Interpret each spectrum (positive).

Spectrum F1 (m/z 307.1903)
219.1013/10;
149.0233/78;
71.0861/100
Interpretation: C18H27O4+; most likely C18H26O4 as [M+H]+. No structure assigned. RT 1056 s.
Possible structures for C18H26O4 [M+H]+ (probability): Diisopentyl phthalate, CC(C)CCOC(=O)c1ccccc1C(=O)OCCC(C)C, p=8%; Dipentyl phthalate, CCCCCOC(=O)c1ccccc1C(=O)OCCCCC, p=6%; other, p=86%
Peak assignments: 71.0861 C5H11+; 149.0233 C8H5O3+; 219.1013 C13H15O3+ (C5H12O lost)

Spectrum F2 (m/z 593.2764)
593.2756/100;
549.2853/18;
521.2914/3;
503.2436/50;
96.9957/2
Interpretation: [M+H]+ of C35H36N4O5; best candidate, uncertain: C=CC1=C(C)c2cc3[nH]c(c4c5[nH]c(cc6nc(cc1n2)C(C)=C6CC)c(C)c5C(=O)OC4=O)C(CCC(=O)OCC)C3C. Likely class: Tetrapyrroles and derivatives. RT 1058 s.
Possible structures for C35H36N4O5 [M+H]+ (probability): C=CC1=C(C)c2cc3[nH]c(c4c5[nH]c(cc6nc(cc1n2)C(C)=C6CC)c(C)c5C(=O)OC4=O)C(CCC(=O)OCC)C3C, p=50%; other, p=50%
Peak assignments: 503.2436 C32H31N4O2+ (C3H6O3 lost); 521.2914 C33H37N4O2+ (C2O3 lost); 549.2853 C34H37N4O3+ (CO2 lost); 593.2756 C35H37N4O5+ (precursor)

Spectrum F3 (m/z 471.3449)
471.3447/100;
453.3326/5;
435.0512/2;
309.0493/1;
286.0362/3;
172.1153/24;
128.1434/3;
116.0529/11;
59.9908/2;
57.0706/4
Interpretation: The ion is C28H48NaO4+. This ion alone may not settle the call. RT 1064 s.

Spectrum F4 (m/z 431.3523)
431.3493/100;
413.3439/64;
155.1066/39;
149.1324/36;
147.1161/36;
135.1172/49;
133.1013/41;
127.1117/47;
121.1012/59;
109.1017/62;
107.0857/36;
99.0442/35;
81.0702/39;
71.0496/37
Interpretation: C28H47O3+; most likely C28H46O3 as [M+H]+. No structure assigned. RT 1065 s.
Peak assignments: 71.0496 C4H7O+; 81.0702 C6H9+; 99.0442 C5H7O2+; 107.0857 C8H11+; 109.1017 C8H13+; 121.1012 C9H13+; 127.1117 C8H15O+; 133.1013 C10H13+; 135.1172 C10H15+; 147.1161 C11H15+; 149.1324 C11H17+; 155.1066 C9H15O2+; 431.3493 C28H47O3+ (precursor)

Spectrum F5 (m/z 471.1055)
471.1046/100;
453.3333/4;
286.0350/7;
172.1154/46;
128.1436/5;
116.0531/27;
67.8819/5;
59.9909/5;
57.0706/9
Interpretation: Probably not a sample metabolite as such: aluminium adduct ion, AlC17H25O12Na+. RT 1066 s.

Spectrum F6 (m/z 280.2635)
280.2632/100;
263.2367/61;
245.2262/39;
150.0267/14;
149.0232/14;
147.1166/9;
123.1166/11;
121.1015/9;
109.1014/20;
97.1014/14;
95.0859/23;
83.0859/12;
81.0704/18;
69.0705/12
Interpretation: C18H34NO+; most likely C18H33NO as [M+H]+. No structure assigned. RT 1068 s.
Peak assignments: 69.0705 C5H9+; 81.0704 C6H9+; 83.0859 C6H11+; 95.0859 C7H11+; 97.1014 C7H13+; 109.1014 C8H13+; 121.1015 C9H13+; 123.1166 C9H15+; 147.1166 C11H15+; 245.2262 C18H29+ (H2O + NH3 lost); 263.2367 C18H31O+ (NH3 lost); 280.2632 C18H34NO+ (precursor)

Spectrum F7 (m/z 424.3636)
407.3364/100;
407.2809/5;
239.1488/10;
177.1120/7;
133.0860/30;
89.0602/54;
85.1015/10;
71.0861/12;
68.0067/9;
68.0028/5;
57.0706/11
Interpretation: Likely Laureth-5, CCCCCCCCCCCCOCCOCCOCCOCCOCCO or a close isomer (C22H46O6, [M+NH4]+). Likely class: Organooxygen compounds. RT 1071 s.
Possible structures for C22H46O6 [M+NH4]+ (probability): Laureth-5, CCCCCCCCCCCCOCCOCCOCCOCCOCCO, p=75%; other, p=25%
Peak assignments: 57.0706 C4H9+; 71.0861 C5H11+; 85.1015 C6H13+; 239.1488 C10H23O6+; 407.3364 C22H47O6+ (NH3 lost)

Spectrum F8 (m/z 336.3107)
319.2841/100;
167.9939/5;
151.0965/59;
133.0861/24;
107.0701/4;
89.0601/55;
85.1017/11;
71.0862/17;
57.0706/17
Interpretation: Likely Triethylene Glycol Monododecyl Ether, CCCCCCCCCCCCOCCOCCOCCO or a close isomer (C18H38O4, [M+NH4]+). RT 1072 s.
Possible structures for C18H38O4 [M+NH4]+ (probability): Triethylene Glycol Monododecyl Ether, CCCCCCCCCCCCOCCOCCOCCO, p=77%; 2-[2-[2-(10-methylundecoxy)ethoxy]ethoxy]ethanol, CC(C)CCCCCCCCCOCCOCCOCCO, p=3%; other, p=20%
Peak assignments: 57.0706 C4H9+; 71.0862 C5H11+; 85.1017 C6H13+; 107.0701 C4H11O3+; 151.0965 C6H15O4+; 319.2841 C18H39O4+ (NH3 lost)

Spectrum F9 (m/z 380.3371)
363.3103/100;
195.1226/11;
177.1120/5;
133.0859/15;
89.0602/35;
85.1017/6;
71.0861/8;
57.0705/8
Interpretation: Likely 3,6,9,12-Tetraoxatetracosan-1-ol, CCCCCCCCCCCCOCCOCCOCCOCCO or a close isomer (C20H42O5, [M+NH4]+). RT 1073 s.
Possible structures for C20H42O5 [M+NH4]+ (probability): 3,6,9,12-Tetraoxatetracosan-1-ol, CCCCCCCCCCCCOCCOCCOCCOCCO, p=77%; 2-[2-[2-[2-(9-methylundecoxy)ethoxy]ethoxy]ethoxy]ethanol, CCC(C)CCCCCCCCOCCOCCOCCOCCO, p=3%; 2-[2-[2-[2-(10-methylundecoxy)ethoxy]ethoxy]ethoxy]ethanol, CC(C)CCCCCCCCCOCCOCCOCCOCCO, p=3%; other, p=17%
Peak assignments: 57.0705 C4H9+; 71.0861 C5H11+; 85.1017 C6H13+; 195.1226 C8H19O5+; 363.3103 C20H43O5+ (NH3 lost)

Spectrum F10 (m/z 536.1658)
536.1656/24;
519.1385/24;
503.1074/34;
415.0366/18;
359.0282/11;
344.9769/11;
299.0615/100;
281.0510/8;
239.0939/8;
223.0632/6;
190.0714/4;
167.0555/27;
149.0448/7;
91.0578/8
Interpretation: Reads as siloxane background ion. RT 1080 s.

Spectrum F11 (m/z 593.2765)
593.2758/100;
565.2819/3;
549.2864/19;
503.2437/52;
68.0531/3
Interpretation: C35H37N4O5+; most likely C35H36N4O5 as [M+H]+. No structure assigned. RT 1081 s.
Possible structures for C35H36N4O5 [M+H]+ (probability): C=CC1=C(C)c2cc3[nH]c(c4c5[nH]c(cc6nc(cc1n2)C(C)=C6CC)c(C)c5C(=O)OC4=O)C(CCC(=O)OCC)C3C, p=50%; other, p=50%
Peak assignments: 503.2437 C32H31N4O2+ (C3H6O3 lost); 549.2864 C34H37N4O3+ (CO2 lost); 565.2819 C34H37N4O4+ (CO lost); 593.2758 C35H37N4O5+ (precursor)

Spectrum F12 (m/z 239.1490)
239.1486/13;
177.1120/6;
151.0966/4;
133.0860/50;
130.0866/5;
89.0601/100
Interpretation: [M+H]+ of C10H22O6, probably pentaethylene glycol, OCCOCCOCCOCCOCCO. Likely class: Organooxygen compounds. RT 1082 s.
Possible structures for C10H22O6 [M+H]+ (probability): pentaethylene glycol, OCCOCCOCCOCCOCCO, p=90%; other, p=10%
Peak assignments: 89.0601 C4H9O2+; 133.0860 C6H13O3+; 151.0966 C6H15O4+ (C4H8O2 lost); 177.1120 C8H17O4+ (C2H6O2 lost); 239.1486 C10H23O6+ (precursor)

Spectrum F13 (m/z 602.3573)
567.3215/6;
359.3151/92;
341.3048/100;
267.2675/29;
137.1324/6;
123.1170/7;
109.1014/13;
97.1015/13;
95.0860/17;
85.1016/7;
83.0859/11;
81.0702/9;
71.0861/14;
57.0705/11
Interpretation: Tentatively the lipid SQMG 18:0 (C27H52O11S, [M+NH4]+). RT 1085 s.
Peak assignments: 57.0705 C4H9+; 71.0861 C5H11+; 81.0702 C6H9+; 83.0859 C6H11+; 85.1016 C6H13+; 95.0860 C7H11+; 97.1015 C7H13+; 109.1014 C8H13+; 123.1170 C9H15+; 137.1324 C10H17+; 267.2675 C18H35O+; 341.3048 C21H41O3+; 359.3151 C21H43O4+; 567.3215 C27H51O10S+ (H2O + NH3 lost)

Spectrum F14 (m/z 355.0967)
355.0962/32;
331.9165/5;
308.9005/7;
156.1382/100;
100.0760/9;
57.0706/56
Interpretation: Fragments with one fitting formula: 100.0760 C5H10NO+. RT 1086 s.

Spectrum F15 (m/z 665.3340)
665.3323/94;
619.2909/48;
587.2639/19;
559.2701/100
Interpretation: C39H45N4O6+; most likely C39H44N4O6 as [M+H]+. No structure assigned. RT 1086 s.
Peak assignments: 559.2701 C35H35N4O3+; 587.2639 C36H35N4O4+ (C3H10O2 lost); 619.2909 C37H39N4O5+ (C2H6O lost); 665.3323 C39H45N4O6+ (precursor)

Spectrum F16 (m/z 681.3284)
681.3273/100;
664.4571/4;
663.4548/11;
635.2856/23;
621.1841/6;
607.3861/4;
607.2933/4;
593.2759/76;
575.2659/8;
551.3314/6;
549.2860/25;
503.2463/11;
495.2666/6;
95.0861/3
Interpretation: Losses from the precursor: C2H6O to 635.2856, C5H8O4 to 549.2860. RT 1088 s.

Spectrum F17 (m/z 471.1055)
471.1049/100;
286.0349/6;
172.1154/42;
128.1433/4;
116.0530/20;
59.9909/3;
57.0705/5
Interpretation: Probably not a sample metabolite as such: aluminium adduct ion, AlC17H25O12Na+. RT 1089 s.

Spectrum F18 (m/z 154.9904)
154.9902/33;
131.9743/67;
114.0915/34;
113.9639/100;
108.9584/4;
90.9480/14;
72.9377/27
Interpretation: Reads as inorganic or metal-containing ion. RT 1090 s.

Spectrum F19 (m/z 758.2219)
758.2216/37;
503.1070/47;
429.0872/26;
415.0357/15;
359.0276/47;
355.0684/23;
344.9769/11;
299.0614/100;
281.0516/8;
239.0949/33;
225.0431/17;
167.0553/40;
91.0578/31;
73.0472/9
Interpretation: Reads as siloxane background ion. RT 1090 s.

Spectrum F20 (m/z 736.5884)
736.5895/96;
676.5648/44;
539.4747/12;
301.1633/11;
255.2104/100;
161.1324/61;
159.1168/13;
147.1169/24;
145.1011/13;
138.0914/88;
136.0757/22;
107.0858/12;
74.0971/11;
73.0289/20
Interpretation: Fragments with one fitting formula: 161.1324 C12H17+, 159.1168 C12H15+, 147.1169 C11H15+, 145.1011 C11H13+, 138.0914 C8H12NO+, 136.0757 C8H10NO+, 107.0858 C8H11+, 73.0289 C3H5O2+. Possible markers: 136.0757 (tyrosine immonium). RT 1092 s.

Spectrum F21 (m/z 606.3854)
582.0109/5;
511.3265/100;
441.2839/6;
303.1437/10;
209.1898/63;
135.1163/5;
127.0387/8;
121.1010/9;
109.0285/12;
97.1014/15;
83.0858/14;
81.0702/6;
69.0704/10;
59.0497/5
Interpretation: Ranked ion formulas (unconfirmed): C30H56NO11+ (80% of fragment height). If C30H56NO11+: fragments: 511.3265 C28H47O8+, 441.2839 C24H41O7+, 303.1437 C14H23O7+, 209.1898 C14H25O+, 135.1163 C10H15+, 127.0387 C6H7O3+, 121.1010 C9H13+, 109.0285 C6H5O2+, 97.1014 C7H13+, 83.0858 C6H11+, 81.0702 C6H9+, 69.0704 C5H9+, 59.0497 C3H7O+. RT 1101 s.

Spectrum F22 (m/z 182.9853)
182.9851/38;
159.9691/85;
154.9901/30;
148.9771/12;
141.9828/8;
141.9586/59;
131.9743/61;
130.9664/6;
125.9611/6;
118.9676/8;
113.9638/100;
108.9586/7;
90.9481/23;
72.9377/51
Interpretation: Reads as inorganic or metal-containing ion. RT 1106 s.

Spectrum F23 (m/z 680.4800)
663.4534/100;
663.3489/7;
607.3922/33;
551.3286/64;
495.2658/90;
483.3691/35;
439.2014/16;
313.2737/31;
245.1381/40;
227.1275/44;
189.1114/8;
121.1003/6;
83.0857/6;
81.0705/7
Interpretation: [M+NH4]+ of C42H63O4P; best candidate, uncertain: Tris(2,4-di-tert-butylphenyl)phosphate, CC(C)(C)c1ccc(OP(=O)(Oc2ccc(C(C)(C)C)cc2C(C)(C)C)Oc2ccc(C(C)(C)C)cc2C(C)(C)C)c(C(C)(C)C)c1. RT 1106 s.
Possible structures for C42H63O4P [M+NH4]+ (probability): Tris(2,4-di-tert-butylphenyl)phosphate, CC(C)(C)c1ccc(OP(=O)(Oc2ccc(C(C)(C)C)cc2C(C)(C)C)Oc2ccc(C(C)(C)C)cc2C(C)(C)C)c(C(C)(C)C)c1, p=67%; tris(3,5-ditert-butylphenyl) phosphate, CC(C)(C)c1cc(OP(=O)(Oc2cc(C(C)(C)C)cc(C(C)(C)C)c2)Oc2cc(C(C)(C)C)cc(C(C)(C)C)c2)cc(C(C)(C)C)c1, p=4%; other, p=29%
Peak assignments: 81.0705 C6H9+; 83.0857 C6H11+; 121.1003 C9H13+; 495.2658 C30H40O4P+; 551.3286 C34H48O4P+; 607.3922 C38H56O4P+ (C4H11N lost); 663.4534 C42H64O4P+ (NH3 lost)

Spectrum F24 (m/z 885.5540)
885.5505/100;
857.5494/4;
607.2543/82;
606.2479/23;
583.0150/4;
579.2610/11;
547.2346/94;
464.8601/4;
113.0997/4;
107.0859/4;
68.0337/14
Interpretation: [M+H]+ of C55H72N4O6; a weak lead is Pheophytin-b, C=Cc1c(C)c2cc3nc(c4c5[nH]c(cc6nc(cc1[nH]2)C(C=O)=C6CC)c(C)c5C(=O)C4C(=O)OC)C(CCC(=O)OCC=C(C)CCCC(C)CCCC(C)CCCC(C)C)C3C or something close to it. RT 1107 s.
Possible structures for C55H72N4O6 [M+H]+ (probability): Pheophytin-b, C=Cc1c(C)c2cc3nc(c4c5[nH]c(cc6nc(cc1[nH]2)C(C=O)=C6CC)c(C)c5C(=O)C4C(=O)OC)C(CCC(=O)OCC=C(C)CCCC(C)CCCC(C)CCCC(C)C)C3C, p=64%; other, p=36%
Peak assignments: 107.0859 C8H11+; 547.2346 C33H31N4O4+; 579.2610 C34H35N4O5+; 606.2479 C35H34N4O6+•; 607.2543 C35H35N4O6+; 885.5505 C55H73N4O6+ (precursor)

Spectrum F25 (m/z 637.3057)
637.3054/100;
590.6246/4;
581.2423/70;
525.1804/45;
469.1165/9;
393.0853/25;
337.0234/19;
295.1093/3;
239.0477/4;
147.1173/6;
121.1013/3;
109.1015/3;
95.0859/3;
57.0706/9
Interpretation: [M+H]+ of C33H50O8P2; best candidate, uncertain: CC(C)(C)c1ccc(OP2(=O)OCC3(CO2)COP(=O)(Oc2ccc(C(C)(C)C)cc2C(C)(C)C)OC3)c(C(C)(C)C)c1. RT 1111 s.
Possible structures for C33H50O8P2 [M+H]+ (probability): CC(C)(C)c1ccc(OP2(=O)OCC3(CO2)COP(=O)(Oc2ccc(C(C)(C)C)cc2C(C)(C)C)OC3)c(C(C)(C)C)c1, p=65%; other, p=35%
Peak assignments: 57.0706 C4H9+; 95.0859 C7H11+; 109.1015 C8H13+; 121.1013 C9H13+; 147.1173 C11H15+; 239.0477 C11H12O4P+; 295.1093 C15H20O4P+; 337.0234 C11H15O8P2+; 393.0853 C15H23O8P2+; 469.1165 C21H27O8P2+; 525.1804 C25H35O8P2+; 581.2423 C29H43O8P2+ (C4H8 lost); 637.3054 C33H51O8P2+ (precursor)

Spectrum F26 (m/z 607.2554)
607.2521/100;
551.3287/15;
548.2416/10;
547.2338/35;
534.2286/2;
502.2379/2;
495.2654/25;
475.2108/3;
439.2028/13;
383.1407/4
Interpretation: C35H35N4O6+; most likely C35H34N4O6 as [M+H]+. No structure assigned. RT 1124 s.
Possible structures for C35H34N4O6 [M+H]+ (probability): C=Cc1c(C)c2cc3nc(cc4[nH]c(cc5nc(cc1[nH]2)C(C)=C5CCC(=O)O)c(C)c4C=CC(=O)O)C(CCC(=O)O)=C3C, p=30%; other, p=70%
Peak assignments: 383.1407 C27H17N3+•; 439.2028 C28H27N2O3+; 475.2108 C29H31O6+; 495.2654 C32H35N2O3+; 502.2379 C34H32NO3+; 534.2286 C34H32NO5+ (CH3N3O lost); 547.2338 C33H31N4O4+ (C2H4O2 lost); 548.2416 C33H32N4O4+•; 607.2521 C35H35N4O6+ (precursor)

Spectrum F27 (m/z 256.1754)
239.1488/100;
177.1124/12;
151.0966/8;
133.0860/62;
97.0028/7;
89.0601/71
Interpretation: Likely pentaethylene glycol, OCCOCCOCCOCCOCCO or a close isomer (C10H22O6, [M+NH4]+). RT 1126 s.
Possible structures for C10H22O6 [M+NH4]+ (probability): pentaethylene glycol, OCCOCCOCCOCCOCCO, p=45%; other, p=55%
Peak assignments: 89.0601 C4H9O2+; 133.0860 C6H13O3+; 151.0966 C6H15O4+; 177.1124 C8H17O4+ (C2H9NO2 lost); 239.1488 C10H23O6+ (NH3 lost)

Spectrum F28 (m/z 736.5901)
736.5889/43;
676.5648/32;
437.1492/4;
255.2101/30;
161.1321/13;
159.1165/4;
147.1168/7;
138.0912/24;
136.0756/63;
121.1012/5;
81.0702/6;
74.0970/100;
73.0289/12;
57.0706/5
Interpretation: Fragments with one fitting formula: 161.1321 C12H17+, 147.1168 C11H15+, 138.0912 C8H12NO+, 136.0756 C8H10NO+, 121.1012 C9H13+, 81.0702 C6H9+, 73.0289 C3H5O2+. Possible markers: 136.0756 (tyrosine immonium). RT 1127 s.

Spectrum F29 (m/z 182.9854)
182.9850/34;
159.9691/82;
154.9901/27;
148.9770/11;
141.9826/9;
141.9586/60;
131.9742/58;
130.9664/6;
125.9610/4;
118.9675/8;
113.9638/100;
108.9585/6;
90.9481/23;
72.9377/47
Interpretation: Reads as inorganic or metal-containing ion. RT 1128 s.

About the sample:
Species: Solanum
Acquired on: Q Exactive Plus
Preparation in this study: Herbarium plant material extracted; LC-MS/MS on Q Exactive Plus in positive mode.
Material: herbarium plant specimen
Method: positive mode, Q Exactive Plus
Data set: RFA Herbarium Solanum samples 2018
Keywords: Solanum, Herbarium
